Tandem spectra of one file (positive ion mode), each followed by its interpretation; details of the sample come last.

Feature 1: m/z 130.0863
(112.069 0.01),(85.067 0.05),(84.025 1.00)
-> Best ion formula, uncertain: C6H12NO2+. Some main peaks are unassigned, so the spectrum may be mixed. tR 538 s. Energy setting: 35.

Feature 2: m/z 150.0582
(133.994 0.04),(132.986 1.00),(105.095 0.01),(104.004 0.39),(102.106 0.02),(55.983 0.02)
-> Best ion formula, uncertain: C5H12NO2S+. Some main peaks are unassigned, so the spectrum may be mixed. tR 539 s. Energy setting: 35.

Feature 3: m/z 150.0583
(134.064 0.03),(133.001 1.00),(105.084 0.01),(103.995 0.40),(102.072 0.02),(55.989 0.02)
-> Best ion formula, uncertain: C5H12NO2S+. This scan alone may not settle the call. Some main peaks are unassigned, so the spectrum may be mixed. tR 541 s. Energy setting: 35.

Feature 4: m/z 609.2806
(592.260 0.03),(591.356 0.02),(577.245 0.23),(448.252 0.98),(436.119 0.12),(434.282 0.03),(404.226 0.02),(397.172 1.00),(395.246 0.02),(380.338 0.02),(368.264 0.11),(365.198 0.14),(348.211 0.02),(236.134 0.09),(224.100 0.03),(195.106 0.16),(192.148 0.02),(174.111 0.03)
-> [M+H]+ of C33H40N2O9; best candidate, uncertain: Reserpine, COC(=O)C1C2CC3c4[nH]c5cc(OC)ccc5c4CCN3CC2CC(OC(=O)c2cc(OC)c(OC)c(OC)c2)C1OC. This scan alone may not settle the call. tR 541 s. Energy setting: 35.
Structure candidates for C33H40N2O9 [M+H]+, most likely first: 0.52 Reserpine, COC(=O)C1C2CC3c4[nH]c5cc(OC)ccc5c4CCN3CC2CC(OC(=O)c2cc(OC)c(OC)c(OC)c2)C1OC | 0.12 Methoserpidine, COC(=O)C1C2CC3c4[nH]c5ccc(OC)cc5c4CCN3CC2CC(OC(=O)c2cc(OC)c(OC)c(OC)c2)C1OC | 0.36 none of these

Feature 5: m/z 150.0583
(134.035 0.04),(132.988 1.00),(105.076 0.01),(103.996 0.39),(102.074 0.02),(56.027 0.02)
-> Best ion formula, uncertain: C5H12NO2S+. This scan alone may not settle the call. Some main peaks are unassigned, so the spectrum may be mixed. tR 542 s. Energy setting: 35.

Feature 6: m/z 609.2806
(592.300 0.02),(591.332 0.03),(577.340 0.25),(560.258 0.02),(448.175 0.98) = C26H26NO6+,(436.157 0.11) = C21H26NO9+,(434.240 0.03),(404.182 0.02),(397.210 1.00) = C23H29N2O4+,(395.291 0.02),(368.242 0.10) = C20H34NO5+,(366.163 0.02),(365.211 0.13) = C24H29O3+,(336.166 0.03),(236.163 0.08) = C14H22NO2+,(224.057 0.03),(195.057 0.16) = C12H7N2O+,(174.185 0.03)
-> Best ion formula, uncertain: C33H41N2O9+. tR 543 s. Energy setting: 35.
Structure candidates for C33H40N2O9 [M+H]+, most likely first: 0.30 Reserpine, COC(=O)C1C2CC3c4[nH]c5cc(OC)ccc5c4CCN3CC2CC(OC(=O)c2cc(OC)c(OC)c(OC)c2)C1OC | 0.12 Methoserpidine, COC(=O)C1C2CC3c4[nH]c5ccc(OC)cc5c4CCN3CC2CC(OC(=O)c2cc(OC)c(OC)c(OC)c2)C1OC | 0.58 none of these

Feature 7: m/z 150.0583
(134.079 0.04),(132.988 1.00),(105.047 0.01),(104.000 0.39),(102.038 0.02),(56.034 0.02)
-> Best ion formula, uncertain: C5H12NO2S+. This scan alone may not settle the call. Some main peaks are unassigned, so the spectrum may be mixed. tR 544 s. Energy setting: 35.

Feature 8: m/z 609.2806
(592.335 0.03),(591.241 0.02),(577.290 0.22),(448.211 0.91) = C27H30NO5+,(436.215 0.13) = C26H30NO5+,(434.279 0.03),(413.327 0.02),(404.312 0.02),(397.205 1.00),(395.273 0.02),(380.280 0.02),(368.196 0.12),(365.264 0.12),(336.320 0.02),(236.230 0.08),(224.206 0.02),(195.089 0.15),(174.172 0.03)
-> Tentatively Reserpine, COC(=O)C1C2CC3c4[nH]c5cc(OC)ccc5c4CCN3CC2CC(OC(=O)c2cc(OC)c(OC)c(OC)c2)C1OC or a related isomer (C33H40N2O9, [M+H]+). Likely class: Corynanthean-type alkaloids. tR 545 s. Energy setting: 35.
Structure candidates for C33H40N2O9 [M+H]+, most likely first: 0.44 Reserpine, COC(=O)C1C2CC3c4[nH]c5cc(OC)ccc5c4CCN3CC2CC(OC(=O)c2cc(OC)c(OC)c(OC)c2)C1OC | 0.11 Methoserpidine, COC(=O)C1C2CC3c4[nH]c5ccc(OC)cc5c4CCN3CC2CC(OC(=O)c2cc(OC)c(OC)c(OC)c2)C1OC | 0.45 none of these

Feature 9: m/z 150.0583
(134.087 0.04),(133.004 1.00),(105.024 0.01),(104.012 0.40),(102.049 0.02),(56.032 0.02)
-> Best ion formula, uncertain: C5H12NO2S+. This scan alone may not settle the call. Some main peaks are unassigned, so the spectrum may be mixed. tR 546 s. Energy setting: 35.

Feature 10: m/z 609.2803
(592.254 0.03),(591.244 0.02),(577.318 0.26),(560.205 0.02),(448.281 1.00) = C29H38NO3+,(436.238 0.13),(434.335 0.03),(397.192 1.00),(395.450 0.02),(380.328 0.02),(368.200 0.11) = C26H26NO+,(365.232 0.15),(348.270 0.02),(336.245 0.03),(236.197 0.07),(224.173 0.03),(195.181 0.16),(174.112 0.03)
-> [M+H]+ of C33H40N2O9; best candidate, uncertain: Reserpine, COC(=O)C1C2CC3c4[nH]c5cc(OC)ccc5c4CCN3CC2CC(OC(=O)c2cc(OC)c(OC)c(OC)c2)C1OC. This scan alone may not settle the call. tR 546 s. Energy setting: 35.
Structure candidates for C33H40N2O9 [M+H]+, most likely first: 0.58 Reserpine, COC(=O)C1C2CC3c4[nH]c5cc(OC)ccc5c4CCN3CC2CC(OC(=O)c2cc(OC)c(OC)c(OC)c2)C1OC | 0.42 none of these

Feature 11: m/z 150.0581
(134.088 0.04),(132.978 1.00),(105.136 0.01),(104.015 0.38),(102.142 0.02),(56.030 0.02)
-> Best ion formula, uncertain: C5H12NO2S+. This scan alone may not settle the call. Some main peaks are unassigned, so the spectrum may be mixed. tR 547 s. Energy setting: 35.

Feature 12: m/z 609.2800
(592.374 0.03),(591.294 0.02),(577.282 0.24),(448.163 0.93),(436.133 0.13),(434.191 0.02),(413.271 0.02),(397.196 1.00),(380.265 0.02),(368.142 0.11),(366.314 0.02),(365.196 0.14) = C20H29O6+,(336.202 0.02),(236.162 0.07),(224.226 0.02),(195.114 0.16) = C10H15N2O2+,(192.114 0.02),(174.143 0.03)
-> [M+H]+ of C33H40N2O9; best candidate, uncertain: Reserpine, COC(=O)C1C2CC3c4[nH]c5cc(OC)ccc5c4CCN3CC2CC(OC(=O)c2cc(OC)c(OC)c(OC)c2)C1OC. This scan alone may not settle the call. tR 548 s. Energy setting: 35.
Structure candidates for C33H40N2O9 [M+H]+, most likely first: 0.58 Reserpine, COC(=O)C1C2CC3c4[nH]c5cc(OC)ccc5c4CCN3CC2CC(OC(=O)c2cc(OC)c(OC)c(OC)c2)C1OC | 0.42 none of these

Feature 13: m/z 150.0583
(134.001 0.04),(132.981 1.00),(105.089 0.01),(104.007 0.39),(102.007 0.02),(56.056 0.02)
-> Best ion formula, uncertain: C5H12NO2S+. This scan alone may not settle the call. Some main peaks are unassigned, so the spectrum may be mixed. tR 549 s. Energy setting: 35.

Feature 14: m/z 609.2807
(592.235 0.03),(591.252 0.04),(577.255 0.26) = C32H37N2O8+ (loss of CH4O),(448.241 1.00),(436.133 0.13),(434.161 0.03),(404.233 0.02),(397.241 0.94),(395.324 0.03),(380.080 0.02),(368.272 0.11),(365.153 0.13) = C14H25N2O9+,(348.247 0.02),(236.192 0.09),(224.208 0.02),(195.070 0.17),(192.200 0.02),(174.043 0.03)
-> [M+H]+ of C33H40N2O9; best candidate, uncertain: Reserpine, COC(=O)C1C2CC3c4[nH]c5cc(OC)ccc5c4CCN3CC2CC(OC(=O)c2cc(OC)c(OC)c(OC)c2)C1OC. This scan alone may not settle the call. tR 550 s. Energy setting: 35.
Structure candidates for C33H40N2O9 [M+H]+, most likely first: 0.58 Reserpine, COC(=O)C1C2CC3c4[nH]c5cc(OC)ccc5c4CCN3CC2CC(OC(=O)c2cc(OC)c(OC)c(OC)c2)C1OC | 0.42 none of these

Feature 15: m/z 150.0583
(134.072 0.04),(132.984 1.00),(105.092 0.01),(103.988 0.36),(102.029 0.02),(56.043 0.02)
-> Best ion formula, uncertain: C5H12NO2S+. This scan alone may not settle the call. Some main peaks are unassigned, so the spectrum may be mixed. tR 550 s. Energy setting: 35.

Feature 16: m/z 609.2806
(592.216 0.03),(591.254 0.03),(577.355 0.22),(448.204 0.92),(436.184 0.12),(434.282 0.03),(413.358 0.02),(397.236 1.00),(380.221 0.02),(368.193 0.10) = C15H30NO9+,(365.212 0.11) = C24H29O3+,(348.177 0.02),(336.234 0.02),(236.202 0.08) = C15H26NO+,(224.118 0.03),(195.086 0.15) = C7H15O6+,(192.095 0.03),(174.086 0.03)
-> [M+H]+ of C33H40N2O9; best candidate, uncertain: Reserpine, COC(=O)C1C2CC3c4[nH]c5cc(OC)ccc5c4CCN3CC2CC(OC(=O)c2cc(OC)c(OC)c(OC)c2)C1OC. tR 551 s. Energy setting: 35.
Structure candidates for C33H40N2O9 [M+H]+, most likely first: 0.62 Reserpine, COC(=O)C1C2CC3c4[nH]c5cc(OC)ccc5c4CCN3CC2CC(OC(=O)c2cc(OC)c(OC)c(OC)c2)C1OC | 0.38 none of these

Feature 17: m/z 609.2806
(592.292 0.03),(591.254 0.02),(577.252 0.29) = C32H37N2O8+ (loss of CH4O),(448.207 0.94),(436.186 0.12),(434.310 0.04),(404.231 0.02),(397.165 1.00) = C23H25O6+,(395.273 0.02),(380.319 0.02),(368.221 0.11) = C23H30NO3+,(365.116 0.13) = C20H17N2O5+,(348.177 0.02),(336.250 0.02),(236.232 0.09),(224.098 0.03),(195.061 0.15) = C5H11N2O6+,(174.117 0.03)
-> [M+H]+ of C33H40N2O9; best candidate, uncertain: Reserpine, COC(=O)C1C2CC3c4[nH]c5cc(OC)ccc5c4CCN3CC2CC(OC(=O)c2cc(OC)c(OC)c(OC)c2)C1OC. This scan alone may not settle the call. tR 553 s. Energy setting: 35.
Structure candidates for C33H40N2O9 [M+H]+, most likely first: 0.58 Reserpine, COC(=O)C1C2CC3c4[nH]c5cc(OC)ccc5c4CCN3CC2CC(OC(=O)c2cc(OC)c(OC)c(OC)c2)C1OC | 0.42 none of these

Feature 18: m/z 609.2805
(592.349 0.02),(591.389 0.03),(577.248 0.24),(448.212 0.92) = C27H30NO5+,(436.151 0.12),(434.263 0.04),(413.200 0.02),(397.191 1.00),(368.183 0.11),(366.241 0.02),(365.172 0.14),(348.166 0.02),(336.183 0.03),(236.122 0.06),(224.181 0.02),(195.010 0.14),(192.141 0.02),(174.119 0.03)
-> [M+H]+ of C33H40N2O9; best candidate, uncertain: Reserpine, COC(=O)C1C2CC3c4[nH]c5cc(OC)ccc5c4CCN3CC2CC(OC(=O)c2cc(OC)c(OC)c(OC)c2)C1OC. This scan alone may not settle the call. tR 555 s. Energy setting: 35.
Structure candidates for C33H40N2O9 [M+H]+, most likely first: 0.58 Reserpine, COC(=O)C1C2CC3c4[nH]c5cc(OC)ccc5c4CCN3CC2CC(OC(=O)c2cc(OC)c(OC)c(OC)c2)C1OC | 0.42 none of these

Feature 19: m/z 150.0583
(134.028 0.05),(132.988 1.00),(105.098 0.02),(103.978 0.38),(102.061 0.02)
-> Best ion formula, uncertain: C5H12NO2S+. This scan alone may not settle the call. Some main peaks are unassigned, so the spectrum may be mixed. tR 555 s. Energy setting: 35.

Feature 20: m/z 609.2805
(592.140 0.03),(591.239 0.03),(577.261 0.24),(448.291 0.92),(436.125 0.12),(434.240 0.02),(397.232 1.00) = C20H33N2O6+,(380.374 0.03),(368.193 0.11) = C15H30NO9+,(366.252 0.02),(365.190 0.15),(348.257 0.02),(336.167 0.02),(236.208 0.08),(224.228 0.02),(195.150 0.16) = C11H19N2O+,(192.067 0.02),(174.138 0.03)
-> [M+H]+ of C33H40N2O9; best candidate, uncertain: Reserpine, COC(=O)C1C2CC3c4[nH]c5cc(OC)ccc5c4CCN3CC2CC(OC(=O)c2cc(OC)c(OC)c(OC)c2)C1OC. This scan alone may not settle the call. tR 556 s. Energy setting: 35.
Structure candidates for C33H40N2O9 [M+H]+, most likely first: 0.58 Reserpine, COC(=O)C1C2CC3c4[nH]c5cc(OC)ccc5c4CCN3CC2CC(OC(=O)c2cc(OC)c(OC)c(OC)c2)C1OC | 0.42 none of these

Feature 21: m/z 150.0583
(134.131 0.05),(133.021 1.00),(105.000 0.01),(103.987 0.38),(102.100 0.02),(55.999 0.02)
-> Best ion formula, uncertain: C5H12NO2S+. This scan alone may not settle the call. Some main peaks are unassigned, so the spectrum may be mixed. tR 557 s. Energy setting: 35.

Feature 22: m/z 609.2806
(592.288 0.03),(591.345 0.03),(577.208 0.25),(448.236 0.95),(436.168 0.12),(434.300 0.03),(404.256 0.02),(397.199 1.00),(395.205 0.02),(380.326 0.02),(368.147 0.11),(365.188 0.13),(348.276 0.02),(336.182 0.02),(236.208 0.08),(224.219 0.02),(195.121 0.15) = C8H19O5+,(174.153 0.03)
-> [M+H]+ of C33H40N2O9; best candidate, uncertain: Reserpine, COC(=O)C1C2CC3c4[nH]c5cc(OC)ccc5c4CCN3CC2CC(OC(=O)c2cc(OC)c(OC)c(OC)c2)C1OC. This scan alone may not settle the call. tR 558 s. Energy setting: 35.
Structure candidates for C33H40N2O9 [M+H]+, most likely first: 0.58 Reserpine, COC(=O)C1C2CC3c4[nH]c5cc(OC)ccc5c4CCN3CC2CC(OC(=O)c2cc(OC)c(OC)c(OC)c2)C1OC | 0.42 none of these

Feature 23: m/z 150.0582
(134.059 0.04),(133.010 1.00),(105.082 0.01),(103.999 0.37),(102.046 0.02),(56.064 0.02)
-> Best ion formula, uncertain: C5H12NO2S+. This scan alone may not settle the call. Some main peaks are unassigned, so the spectrum may be mixed. tR 559 s. Energy setting: 35.

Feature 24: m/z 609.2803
(592.394 0.02),(591.314 0.03),(577.205 0.25),(448.239 0.89),(436.120 0.12),(434.252 0.03),(413.325 0.02),(404.183 0.02),(397.225 1.00),(380.283 0.02),(368.180 0.09),(365.283 0.12),(348.253 0.02),(336.126 0.02),(236.187 0.07) = C11H26NO4+,(224.163 0.02),(195.107 0.15),(174.021 0.03)
-> [M+H]+ of C33H40N2O9; best candidate, uncertain: Reserpine, COC(=O)C1C2CC3c4[nH]c5cc(OC)ccc5c4CCN3CC2CC(OC(=O)c2cc(OC)c(OC)c(OC)c2)C1OC. This scan alone may not settle the call. tR 559 s. Energy setting: 35.
Structure candidates for C33H40N2O9 [M+H]+, most likely first: 0.58 Reserpine, COC(=O)C1C2CC3c4[nH]c5cc(OC)ccc5c4CCN3CC2CC(OC(=O)c2cc(OC)c(OC)c(OC)c2)C1OC | 0.42 none of these

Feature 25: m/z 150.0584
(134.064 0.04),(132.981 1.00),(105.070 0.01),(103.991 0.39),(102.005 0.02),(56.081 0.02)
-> Best ion formula, uncertain: C5H12NO2S+. This scan alone may not settle the call. Some main peaks are unassigned, so the spectrum may be mixed. tR 561 s. Energy setting: 35.

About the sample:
Species named by the depositors: Cucurbita maxima
Mass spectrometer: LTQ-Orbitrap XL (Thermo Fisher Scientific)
Sample metadata: tissue: fruit; isolate: KDRI2022_SE67_CM0001; treatment: raw; organism: Cucurbita maxima
Dataset: LC-MS analysis of boiled squash
